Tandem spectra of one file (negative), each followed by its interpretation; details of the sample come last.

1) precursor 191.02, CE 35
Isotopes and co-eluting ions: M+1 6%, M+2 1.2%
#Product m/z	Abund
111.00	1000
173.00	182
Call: Tentative composition C6H7O7-. A better scan would help confirm this. RT = 555 s

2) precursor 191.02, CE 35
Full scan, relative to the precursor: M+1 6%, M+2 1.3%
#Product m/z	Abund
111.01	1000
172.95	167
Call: Reads as inorganic or metal-containing ion. A better scan would help confirm this. RT = 557 s

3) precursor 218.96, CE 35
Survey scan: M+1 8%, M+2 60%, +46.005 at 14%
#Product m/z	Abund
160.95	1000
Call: Tentative composition C8H5Cl2O3-. A better scan would help confirm this. RT = 558 s

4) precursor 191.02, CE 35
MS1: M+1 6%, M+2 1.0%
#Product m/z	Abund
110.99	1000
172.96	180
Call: Tentatively Citric acid, O=C(O)CC(O)(CC(=O)O)C(=O)O or a related isomer (C6H8O7, [M-H]-). A better scan would help confirm this. RT = 559 s.
Possible structures for C6H8O7 [M-H]- (probability): Citric acid, O=C(O)CC(O)(CC(=O)O)C(=O)O 0.26; Isocitric acid, O=C(O)CC(C(=O)O)C(O)C(=O)O 0.06; not listed 0.68

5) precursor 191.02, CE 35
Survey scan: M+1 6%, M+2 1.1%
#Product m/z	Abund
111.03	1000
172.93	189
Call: Tentative composition C6H7O7-. A better scan would help confirm this. RT = 561 s

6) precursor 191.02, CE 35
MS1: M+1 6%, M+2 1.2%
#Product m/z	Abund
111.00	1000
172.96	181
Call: Tentative composition C6H7O7-. A better scan would help confirm this. RT = 562 s

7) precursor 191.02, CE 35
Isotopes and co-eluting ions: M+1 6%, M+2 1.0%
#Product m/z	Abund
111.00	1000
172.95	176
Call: Tentative composition C6H7O7-. A better scan would help confirm this. RT = 564 s

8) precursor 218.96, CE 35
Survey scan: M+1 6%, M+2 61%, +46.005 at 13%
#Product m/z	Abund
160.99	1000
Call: Tentative composition C8H5Cl2O3-. A better scan would help confirm this. RT = 565 s

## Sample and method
Listed for the study as a whole: Jatropha curcas, blank sample
Acquired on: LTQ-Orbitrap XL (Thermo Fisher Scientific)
This injection: tissue: fruit; isolate: KDRI2022_SE15_JC0001; organism: Jatropha curcas; dev stage: stage 1 (female flower-buds)
Study: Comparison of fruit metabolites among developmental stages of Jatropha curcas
